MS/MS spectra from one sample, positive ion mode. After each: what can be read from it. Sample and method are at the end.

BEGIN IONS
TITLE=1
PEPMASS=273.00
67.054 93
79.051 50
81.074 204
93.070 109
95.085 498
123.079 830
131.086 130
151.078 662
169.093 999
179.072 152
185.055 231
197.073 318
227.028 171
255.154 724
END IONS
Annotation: Likely inorganic or metal-containing ion. A better scan would help confirm this. Observed at 565 s.

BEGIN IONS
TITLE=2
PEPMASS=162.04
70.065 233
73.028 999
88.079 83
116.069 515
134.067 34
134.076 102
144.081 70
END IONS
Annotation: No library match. No confident formula. By mass alone: 73.028 C3H5O2+. Observed at 565 s.

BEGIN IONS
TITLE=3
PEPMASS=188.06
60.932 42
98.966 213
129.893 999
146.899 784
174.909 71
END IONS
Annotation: Likely inorganic or metal-containing ion. A better scan would help confirm this. Observed at 565 s.

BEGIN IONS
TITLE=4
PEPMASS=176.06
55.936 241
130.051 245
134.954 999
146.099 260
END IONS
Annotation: Likely inorganic or metal-containing ion. A better scan would help confirm this. Observed at 562 s.

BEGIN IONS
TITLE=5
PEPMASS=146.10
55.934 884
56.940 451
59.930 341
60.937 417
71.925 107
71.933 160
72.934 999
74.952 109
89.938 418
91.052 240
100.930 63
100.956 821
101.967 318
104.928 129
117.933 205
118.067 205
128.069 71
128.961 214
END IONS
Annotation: Likely inorganic or metal-containing ion. Observed at 563 s.

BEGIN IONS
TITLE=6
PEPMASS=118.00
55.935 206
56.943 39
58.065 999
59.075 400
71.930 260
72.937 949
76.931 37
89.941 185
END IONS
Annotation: Likely inorganic or metal-containing ion. Observed at 564 s.

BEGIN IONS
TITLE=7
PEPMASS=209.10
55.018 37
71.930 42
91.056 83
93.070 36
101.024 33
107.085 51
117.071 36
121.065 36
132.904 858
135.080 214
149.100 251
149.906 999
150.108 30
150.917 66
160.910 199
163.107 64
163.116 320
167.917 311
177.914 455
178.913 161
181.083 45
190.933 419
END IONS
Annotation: Likely inorganic or metal-containing ion. Observed at 564 s.

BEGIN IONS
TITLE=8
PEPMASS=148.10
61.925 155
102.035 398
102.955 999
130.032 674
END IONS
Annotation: Likely inorganic or metal-containing ion. A better scan would help confirm this. Observed at 563 s.

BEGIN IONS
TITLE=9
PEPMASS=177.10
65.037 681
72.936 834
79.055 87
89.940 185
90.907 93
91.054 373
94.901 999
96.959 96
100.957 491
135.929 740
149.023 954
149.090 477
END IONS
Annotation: Likely inorganic or metal-containing ion. A better scan would help confirm this. Observed at 563 s.

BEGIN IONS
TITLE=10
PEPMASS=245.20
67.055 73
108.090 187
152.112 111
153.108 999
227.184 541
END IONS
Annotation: Likely inorganic or metal-containing ion. A better scan would help confirm this. Observed at 564 s.

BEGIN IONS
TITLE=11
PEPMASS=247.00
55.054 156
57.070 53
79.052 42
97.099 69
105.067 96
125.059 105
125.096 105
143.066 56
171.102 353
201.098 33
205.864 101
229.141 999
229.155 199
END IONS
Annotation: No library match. No confident formula. By mass alone: 55.054 C4H7+. Observed at 564 s.

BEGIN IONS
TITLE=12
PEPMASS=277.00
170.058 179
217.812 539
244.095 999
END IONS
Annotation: Likely inorganic or metal-containing ion. A better scan would help confirm this. Observed at 564 s.

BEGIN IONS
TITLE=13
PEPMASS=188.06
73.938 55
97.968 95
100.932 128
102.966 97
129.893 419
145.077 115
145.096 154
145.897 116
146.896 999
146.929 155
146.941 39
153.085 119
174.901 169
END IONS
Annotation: Likely inorganic or metal-containing ion. Observed at 562 s.

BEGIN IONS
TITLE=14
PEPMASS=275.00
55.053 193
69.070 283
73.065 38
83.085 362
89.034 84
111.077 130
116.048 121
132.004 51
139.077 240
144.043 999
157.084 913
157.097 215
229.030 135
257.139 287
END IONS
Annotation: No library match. No confident formula. By mass alone: 69.070 C5H9+. Observed at 562 s.

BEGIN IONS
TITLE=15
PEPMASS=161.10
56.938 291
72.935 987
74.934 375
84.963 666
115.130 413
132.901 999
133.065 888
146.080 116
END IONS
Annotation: Likely inorganic or metal-containing ion. Observed at 563 s.

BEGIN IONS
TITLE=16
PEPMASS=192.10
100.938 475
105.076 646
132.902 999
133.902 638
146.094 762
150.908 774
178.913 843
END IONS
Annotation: Likely inorganic or metal-containing ion. A better scan would help confirm this. Observed at 563 s.

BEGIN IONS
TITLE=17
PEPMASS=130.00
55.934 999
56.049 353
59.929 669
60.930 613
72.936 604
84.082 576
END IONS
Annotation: Likely inorganic or metal-containing ion. A better scan would help confirm this. Observed at 564 s.

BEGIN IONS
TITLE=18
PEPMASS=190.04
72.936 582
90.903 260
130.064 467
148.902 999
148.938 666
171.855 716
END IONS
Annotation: Likely inorganic or metal-containing ion. A better scan would help confirm this. Observed at 563 s.

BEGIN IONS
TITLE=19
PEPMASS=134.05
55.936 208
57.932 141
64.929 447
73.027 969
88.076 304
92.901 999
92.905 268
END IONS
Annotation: Likely inorganic or metal-containing ion. A better scan would help confirm this. The spectrum may be mixed. Observed at 563 s.

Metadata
Species: Mus musculus
MS platform: ABI Sciex 5600 TripleTOF
Preparation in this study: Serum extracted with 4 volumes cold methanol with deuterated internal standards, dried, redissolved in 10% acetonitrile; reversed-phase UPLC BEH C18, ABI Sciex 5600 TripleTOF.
Run details: material: serum; treatment: none (chow diet); genotype: Ahr heterozygous (Ahr+/-)
Dataset: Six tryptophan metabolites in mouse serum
